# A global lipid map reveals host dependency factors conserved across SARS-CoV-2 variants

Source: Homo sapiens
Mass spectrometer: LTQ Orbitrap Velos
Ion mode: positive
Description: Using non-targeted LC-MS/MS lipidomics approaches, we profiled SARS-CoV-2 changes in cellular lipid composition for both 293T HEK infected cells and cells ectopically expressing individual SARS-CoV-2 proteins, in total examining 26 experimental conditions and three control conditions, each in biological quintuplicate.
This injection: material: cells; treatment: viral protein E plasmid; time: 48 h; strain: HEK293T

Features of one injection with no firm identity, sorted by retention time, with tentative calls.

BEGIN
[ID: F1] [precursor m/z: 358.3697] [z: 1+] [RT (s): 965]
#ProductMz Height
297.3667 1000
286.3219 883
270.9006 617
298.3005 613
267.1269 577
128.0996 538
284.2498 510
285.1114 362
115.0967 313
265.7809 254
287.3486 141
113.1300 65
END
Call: Best ion formula, uncertain: C22H48NO2+. Some main peaks are unassigned, so the spectrum may be mixed.

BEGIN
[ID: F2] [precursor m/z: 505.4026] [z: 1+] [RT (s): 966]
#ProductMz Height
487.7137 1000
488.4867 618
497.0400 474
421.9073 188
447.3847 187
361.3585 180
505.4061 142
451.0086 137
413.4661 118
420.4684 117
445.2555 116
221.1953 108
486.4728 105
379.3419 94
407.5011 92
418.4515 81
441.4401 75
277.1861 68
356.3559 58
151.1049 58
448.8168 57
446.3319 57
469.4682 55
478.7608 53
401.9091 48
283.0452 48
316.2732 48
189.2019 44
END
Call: Best ion formula, uncertain: C30H53N2O4+. This scan alone may not settle the call. Some main peaks are unassigned, so the spectrum may be mixed.

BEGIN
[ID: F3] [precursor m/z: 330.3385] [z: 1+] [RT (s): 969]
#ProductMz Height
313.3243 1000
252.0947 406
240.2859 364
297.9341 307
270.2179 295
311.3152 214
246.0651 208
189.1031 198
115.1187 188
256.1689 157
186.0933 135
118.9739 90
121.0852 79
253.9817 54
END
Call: Best ion formula, uncertain: C20H44NO2+. Some main peaks are unassigned, so the spectrum may be mixed.

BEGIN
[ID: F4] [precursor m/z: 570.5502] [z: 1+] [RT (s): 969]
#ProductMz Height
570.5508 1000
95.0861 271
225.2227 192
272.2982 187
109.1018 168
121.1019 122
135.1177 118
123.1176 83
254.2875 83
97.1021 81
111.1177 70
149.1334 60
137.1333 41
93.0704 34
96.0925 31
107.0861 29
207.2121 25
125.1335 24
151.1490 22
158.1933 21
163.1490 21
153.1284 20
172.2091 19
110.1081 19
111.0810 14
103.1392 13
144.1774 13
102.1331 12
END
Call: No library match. No formula scored well. Low-mass fragments fit 135.1177 C10H15+, 123.1176 C9H15+, 121.1019 C9H13+, 109.1018 C8H13+, 95.0861 C7H11+.

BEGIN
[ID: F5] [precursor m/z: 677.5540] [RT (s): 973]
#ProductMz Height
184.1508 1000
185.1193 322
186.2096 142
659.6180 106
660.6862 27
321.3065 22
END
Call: Best ion formula, uncertain: C45H73O4+. This scan alone may not settle the call. Some main peaks are unassigned, so the spectrum may be mixed.

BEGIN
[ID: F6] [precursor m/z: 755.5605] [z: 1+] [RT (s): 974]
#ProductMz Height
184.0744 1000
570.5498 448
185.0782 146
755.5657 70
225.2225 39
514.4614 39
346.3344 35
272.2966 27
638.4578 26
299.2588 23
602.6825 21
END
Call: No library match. Tentative formulas, best first: C45H75N2O7+ 0.17.

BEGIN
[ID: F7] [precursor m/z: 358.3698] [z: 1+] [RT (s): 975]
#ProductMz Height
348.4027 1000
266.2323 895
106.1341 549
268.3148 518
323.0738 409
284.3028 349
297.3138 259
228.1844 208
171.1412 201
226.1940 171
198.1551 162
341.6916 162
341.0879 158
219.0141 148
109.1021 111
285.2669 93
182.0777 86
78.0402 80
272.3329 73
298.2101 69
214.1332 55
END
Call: The ion is C22H48NO2+.

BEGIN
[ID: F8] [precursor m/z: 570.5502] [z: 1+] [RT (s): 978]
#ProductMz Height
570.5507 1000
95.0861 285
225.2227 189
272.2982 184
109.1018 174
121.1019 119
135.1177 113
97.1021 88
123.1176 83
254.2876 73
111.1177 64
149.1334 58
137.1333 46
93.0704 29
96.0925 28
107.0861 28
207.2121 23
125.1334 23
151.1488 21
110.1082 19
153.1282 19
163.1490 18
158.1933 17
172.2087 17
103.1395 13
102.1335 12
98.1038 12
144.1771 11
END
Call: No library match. No formula scored well. Low-mass fragments fit 135.1177 C10H15+, 121.1019 C9H13+, 109.1018 C8H13+, 97.1021 C7H13+, 95.0861 C7H11+.

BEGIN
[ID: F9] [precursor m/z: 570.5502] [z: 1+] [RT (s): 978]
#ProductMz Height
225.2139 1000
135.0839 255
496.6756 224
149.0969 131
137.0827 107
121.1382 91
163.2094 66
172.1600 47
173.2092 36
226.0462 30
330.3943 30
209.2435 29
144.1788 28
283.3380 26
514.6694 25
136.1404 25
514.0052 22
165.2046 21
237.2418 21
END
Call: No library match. No formula scored well. Low-mass fragments fit 149.0969 C10H13O+, 137.0827 C6H9N4+.

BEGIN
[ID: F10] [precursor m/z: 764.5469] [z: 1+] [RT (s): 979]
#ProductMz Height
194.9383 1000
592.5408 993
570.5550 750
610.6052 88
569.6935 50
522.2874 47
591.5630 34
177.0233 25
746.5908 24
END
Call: Best ion formula, uncertain: C40H79NO10P+. This scan alone may not settle the call.

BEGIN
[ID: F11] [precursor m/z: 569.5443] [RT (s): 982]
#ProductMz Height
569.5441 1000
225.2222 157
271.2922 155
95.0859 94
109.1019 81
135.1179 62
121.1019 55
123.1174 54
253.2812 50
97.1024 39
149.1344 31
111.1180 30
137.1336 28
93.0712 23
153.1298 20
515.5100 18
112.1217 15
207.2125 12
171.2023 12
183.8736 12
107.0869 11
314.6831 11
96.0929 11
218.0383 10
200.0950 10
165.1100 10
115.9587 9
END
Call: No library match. No formula scored well. Low-mass fragments fit 135.1179 C10H15+, 123.1174 C9H15+, 121.1019 C9H13+, 109.1019 C8H13+, 95.0859 C7H11+.

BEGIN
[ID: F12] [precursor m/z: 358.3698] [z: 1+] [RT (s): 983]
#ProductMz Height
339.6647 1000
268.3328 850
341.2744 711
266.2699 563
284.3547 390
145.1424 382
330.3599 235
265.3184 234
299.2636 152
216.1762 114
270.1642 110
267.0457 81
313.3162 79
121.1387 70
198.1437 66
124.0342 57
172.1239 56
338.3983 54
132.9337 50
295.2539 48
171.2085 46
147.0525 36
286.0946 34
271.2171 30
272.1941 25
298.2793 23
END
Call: Best ion formula, uncertain: C22H48NO2+.

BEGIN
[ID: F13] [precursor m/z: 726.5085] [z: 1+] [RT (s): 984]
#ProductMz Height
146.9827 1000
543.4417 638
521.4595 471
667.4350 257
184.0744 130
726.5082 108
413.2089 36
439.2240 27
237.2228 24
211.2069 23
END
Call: Likely formula C38H74NO8P ([M+Na]+, ion C38H74NNaO8P+).

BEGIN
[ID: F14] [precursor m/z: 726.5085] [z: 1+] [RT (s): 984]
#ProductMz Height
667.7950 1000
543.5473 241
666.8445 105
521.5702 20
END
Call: Best ion formula, uncertain: C38H74NNaO8P+. This scan alone may not settle the call. Some main peaks are unassigned, so the spectrum may be mixed.

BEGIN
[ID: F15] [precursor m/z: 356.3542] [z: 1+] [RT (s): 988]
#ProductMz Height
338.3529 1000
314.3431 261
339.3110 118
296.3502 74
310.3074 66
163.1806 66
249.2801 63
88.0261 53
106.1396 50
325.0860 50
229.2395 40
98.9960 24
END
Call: The ion is C22H46NO2+. Some main peaks are unassigned, so the spectrum may be mixed.

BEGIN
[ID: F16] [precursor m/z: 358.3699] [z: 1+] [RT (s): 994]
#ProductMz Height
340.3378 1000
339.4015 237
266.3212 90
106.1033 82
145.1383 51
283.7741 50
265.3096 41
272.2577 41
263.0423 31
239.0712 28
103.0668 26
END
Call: Best ion formula, uncertain: C22H48NO2+. This scan alone may not settle the call.

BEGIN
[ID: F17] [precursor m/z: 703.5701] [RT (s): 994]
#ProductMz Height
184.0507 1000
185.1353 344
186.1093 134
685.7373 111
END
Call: Best ion formula, uncertain: C47H75O4+. This scan alone may not settle the call.

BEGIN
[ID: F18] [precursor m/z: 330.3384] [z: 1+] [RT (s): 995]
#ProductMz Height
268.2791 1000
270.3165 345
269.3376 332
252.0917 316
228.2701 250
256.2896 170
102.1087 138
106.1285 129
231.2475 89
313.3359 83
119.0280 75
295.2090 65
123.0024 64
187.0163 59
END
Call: The ion is C20H44NO2+. Some main peaks are unassigned, so the spectrum may be mixed.

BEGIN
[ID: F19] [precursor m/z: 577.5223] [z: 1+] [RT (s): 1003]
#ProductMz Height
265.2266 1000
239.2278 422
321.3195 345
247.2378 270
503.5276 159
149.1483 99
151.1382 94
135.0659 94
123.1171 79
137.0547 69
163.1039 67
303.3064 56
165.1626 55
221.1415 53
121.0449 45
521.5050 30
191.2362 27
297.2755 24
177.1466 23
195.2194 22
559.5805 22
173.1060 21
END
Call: The ion is C37H69O4+. This scan alone may not settle the call. Some main peaks are unassigned, so the spectrum may be mixed.
